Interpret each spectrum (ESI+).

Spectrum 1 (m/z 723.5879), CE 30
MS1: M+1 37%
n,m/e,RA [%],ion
1,723.588,100,C42H79N2O7+ (precursor)
2,340.321,94,C21H42NO2+
3,184.169,26,C11H22NO+
4,623.500,21,C36H67N2O6+
5,302.195,15,
6,202.107,8,C9H16NO4+
7,283.263,7,C18H35O2+
8,366.336,6,C23H44NO2+
9,123.117,6,C9H15+
10,583.467,5,C33H63N2O6+
11,341.324,4,
12,422.398,3,
13,324.216,3,
14,162.077,2,
ID: Tentative composition C42H79N2O7+. Confidence 0.62. Observed at 9.2 min.

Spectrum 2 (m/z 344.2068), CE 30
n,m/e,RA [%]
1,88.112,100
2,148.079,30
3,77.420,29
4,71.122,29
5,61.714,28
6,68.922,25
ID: Tentative composition C17H30NO6+. Another ion of the same compound would help confirm this. Some main peaks are unassigned, so the spectrum may be mixed. The spectrum may be mixed. Observed at 9.2 min.

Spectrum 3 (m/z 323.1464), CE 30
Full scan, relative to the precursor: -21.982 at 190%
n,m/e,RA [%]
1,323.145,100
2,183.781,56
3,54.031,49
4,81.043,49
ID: Tentative composition C15H24NaO6+. Another ion of the same compound would help confirm this. Observed at 9.2 min.

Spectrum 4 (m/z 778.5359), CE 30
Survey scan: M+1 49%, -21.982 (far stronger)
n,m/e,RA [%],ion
1,146.982,100,C2H5NaO4P+
2,595.469,90,
3,719.466,39,
4,609.488,37,C40H65O4+
5,325.272,29,C18H38NaO3+
6,778.538,27,C42H78NNaO8P+ (precursor)
7,573.484,27,C35H66NaO4+
8,86.096,25,C5H12N+
9,170.058,24,
10,184.074,12,
11,93.070,9,C7H9+
12,596.476,9,C33H68NNaO4P+
13,95.085,8,C7H11+
14,135.117,7,C10H15+
15,109.102,5,C8H13+
16,123.117,5,C9H15+
17,131.086,5,
18,409.691,5,
19,86.990,5,
20,111.117,4,C8H15+
21,377.687,4,
22,301.791,4,
ID: Ion C42H78NNaO8P+, likely [M+Na]+ of C42H78NO8P; structure open. Class: Glycerophospholipids. A better scan would help confirm this. Confidence 0.88. Observed at 9.2 min.

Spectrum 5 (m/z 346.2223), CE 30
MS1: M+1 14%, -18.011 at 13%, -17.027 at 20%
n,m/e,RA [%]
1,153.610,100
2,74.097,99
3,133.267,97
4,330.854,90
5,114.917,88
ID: Tentative composition C17H32NO6+. A better scan would help confirm this. Some main peaks are unassigned, so the spectrum may be mixed. Observed at 9.2 min.

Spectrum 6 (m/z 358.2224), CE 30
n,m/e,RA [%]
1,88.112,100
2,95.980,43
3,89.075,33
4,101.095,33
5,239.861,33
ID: Tentative composition C18H32NO6+. Another ion of the same compound would help confirm this. Some main peaks are unassigned, so the spectrum may be mixed. The spectrum may be mixed. Observed at 9.2 min.

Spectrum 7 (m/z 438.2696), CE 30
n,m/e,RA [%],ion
1,89.059,100,C4H9O2+
2,133.086,78,C6H13O3+
3,195.120,47,
4,94.878,45,
5,97.065,41,C6H9O+
6,83.922,39,
ID: Tentative composition C20H40NO9+. This spectrum alone may not be enough to confirm it. Confidence 0.72. The spectrum may be mixed. Observed at 9.2 min.

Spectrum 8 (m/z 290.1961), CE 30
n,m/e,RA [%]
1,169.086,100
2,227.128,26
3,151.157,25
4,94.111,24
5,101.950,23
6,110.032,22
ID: Tentative composition C14H28NO5+. A better scan would help confirm this. Some main peaks are unassigned, so the spectrum may be mixed. The spectrum may be mixed. Observed at 9.2 min.

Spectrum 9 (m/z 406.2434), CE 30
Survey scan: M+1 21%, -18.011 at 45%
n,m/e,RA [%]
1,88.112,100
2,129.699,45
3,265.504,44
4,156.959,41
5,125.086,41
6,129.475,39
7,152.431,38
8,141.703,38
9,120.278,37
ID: Tentative composition C19H36NO8+. A better scan would help confirm this. Some main peaks are unassigned, so the spectrum may be mixed. Observed at 9.2 min.

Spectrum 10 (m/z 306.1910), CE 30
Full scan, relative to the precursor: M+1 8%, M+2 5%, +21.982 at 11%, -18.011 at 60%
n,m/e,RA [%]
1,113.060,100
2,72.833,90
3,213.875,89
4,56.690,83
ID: Tentative composition C14H28NO6+. A better scan would help confirm this. Some main peaks are unassigned, so the spectrum may be mixed. Observed at 9.2 min.

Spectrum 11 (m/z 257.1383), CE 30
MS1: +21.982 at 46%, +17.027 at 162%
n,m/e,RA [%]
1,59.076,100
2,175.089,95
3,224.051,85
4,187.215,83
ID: Tentative composition C13H21O5+. Another ion of the same compound would help confirm this. Observed at 9.2 min.

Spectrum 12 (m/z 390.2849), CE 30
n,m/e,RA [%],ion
1,149.023,100,C8H5O3+
2,88.112,17,C5H14N+
3,71.085,14,C5H11+
4,167.034,11,C8H7O4+
5,57.070,10,C4H9+
6,311.338,6,
7,198.910,6,
8,89.859,5,
9,99.044,5,C5H7O2+
ID: Tentative composition C20H40NO6+. Another ion of the same compound would help confirm this. Confidence 0.80. The spectrum may be mixed. Observed at 9.2 min.

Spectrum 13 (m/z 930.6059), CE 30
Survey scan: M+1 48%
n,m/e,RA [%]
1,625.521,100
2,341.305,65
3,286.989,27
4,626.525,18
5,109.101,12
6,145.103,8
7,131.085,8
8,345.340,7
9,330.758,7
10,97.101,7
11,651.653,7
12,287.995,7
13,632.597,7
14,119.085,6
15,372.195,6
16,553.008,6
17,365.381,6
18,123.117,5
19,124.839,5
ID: Tentative composition C49H89NO13P+. Observed at 9.2 min.

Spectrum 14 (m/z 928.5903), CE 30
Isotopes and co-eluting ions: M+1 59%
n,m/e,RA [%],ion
1,625.515,100,C34H74O7P+
2,286.991,93,C9H5NO10+•
3,341.305,50,C21H41O3+
4,131.086,27,C10H11+
5,873.585,24,C47H86O12P+ (C2HNO lost)
ID: Tentative composition C49H87NO13P+. Confidence 0.72. Observed at 9.2 min.

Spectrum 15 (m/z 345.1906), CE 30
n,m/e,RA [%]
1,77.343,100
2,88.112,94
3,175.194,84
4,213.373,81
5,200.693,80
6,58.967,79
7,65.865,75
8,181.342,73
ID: Tentative composition C17H29O7+. Another ion of the same compound would help confirm this. Some main peaks are unassigned, so the spectrum may be mixed. The spectrum may be mixed. Observed at 9.2 min.

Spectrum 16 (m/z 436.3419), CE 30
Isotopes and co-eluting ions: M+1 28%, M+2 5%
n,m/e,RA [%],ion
1,149.023,100,C8H5O3+
2,71.085,17,C5H11+
3,167.033,14,C8H7O4+
4,97.064,12,C6H9O+
5,74.096,11,
6,362.695,11,
7,51.020,10,
ID: Ion C26H46NO4+, likely [M+NH4]+ of C26H42O4; structure open. Class: Benzene and substituted derivatives. Confidence 0.91. Observed at 9.2 min.
Chance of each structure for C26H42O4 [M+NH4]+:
  Dinonyl phthalate, CCCCCCCCCOC(=O)c1ccccc1C(=O)OCCCCCCCCC: 11%
  Octyl decyl phthalate, CCCCCCCCCCOC(=O)c1ccccc1C(=O)OCCCCCCCC: 5%
  1-O-heptyl 2-O-undecyl benzene-1,2-dicarboxylate, CCCCCCCCCCCOC(=O)c1ccccc1C(=O)OCCCCCCC: 4%
  bis(2-ethylheptyl) benzene-1,2-dicarboxylate, CCCCCC(CC)COC(=O)c1ccccc1C(=O)OCC(CC)CCCCC: 3%
  other: 77%

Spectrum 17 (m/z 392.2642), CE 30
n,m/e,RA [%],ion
1,149.023,100,C8H5O3+
2,150.026,46,
3,88.112,20,C5H14N+
4,71.086,18,C5H11+
5,167.035,13,C8H7O4+
6,57.070,11,C4H9+
7,113.059,8,C6H9O2+
8,99.044,6,C5H7O2+
9,97.064,6,C6H9O+
10,229.887,5,
11,57.034,5,C3H5O+
12,153.093,5,
13,109.966,4,
ID: Tentative composition C19H38NO7+. Another ion of the same compound would help confirm this. Confidence 0.76. The spectrum may be mixed. Observed at 9.3 min.

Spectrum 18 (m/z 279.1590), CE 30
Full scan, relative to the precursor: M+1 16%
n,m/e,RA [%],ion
1,149.023,100,C8H5O3+
2,105.376,4,
3,79.270,3,
4,137.564,3,
5,51.587,3,
6,109.242,3,
7,125.913,3,
ID: Ion formula C16H23O4+; adduct and structure open. Class: Benzene and substituted derivatives. A better scan would help confirm this. Confidence 0.98. Observed at 9.2 min.
Chance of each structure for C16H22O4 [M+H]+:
  Dibutyl phthalate, CCCCOC(=O)c1ccccc1C(=O)OCCCC: 29%
  Diisobutyl phthalate, CC(C)COC(=O)c1ccccc1C(=O)OCC(C)C: 8%
  Octyl hydrogen phthalate, CCCCCCCCOC(=O)c1ccccc1C(=O)O: 6%
  other: 57%

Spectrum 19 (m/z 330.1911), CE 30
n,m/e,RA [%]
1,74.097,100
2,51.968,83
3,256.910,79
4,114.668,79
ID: Tentative composition C16H28NO6+. A better scan would help confirm this. Some main peaks are unassigned, so the spectrum may be mixed. The spectrum may be mixed. Observed at 9.2 min.

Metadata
Source: Caenorhabditis elegans
Mass spectrometer: Thermo Orbitrap ID-X Tribrid
Sample: material: whole worms (day 1 adults); genotype: osm-8(dr170) mutant; medium: NGM plates with OP50, 51 mM NaCl; method: positive mode lipidomics, C18; time: day 1 adult; chromatography: Reversed phase; Thermo Accucore Vanquish C18+ UHPLC (100 x 2.1mm, 1.5um)
Data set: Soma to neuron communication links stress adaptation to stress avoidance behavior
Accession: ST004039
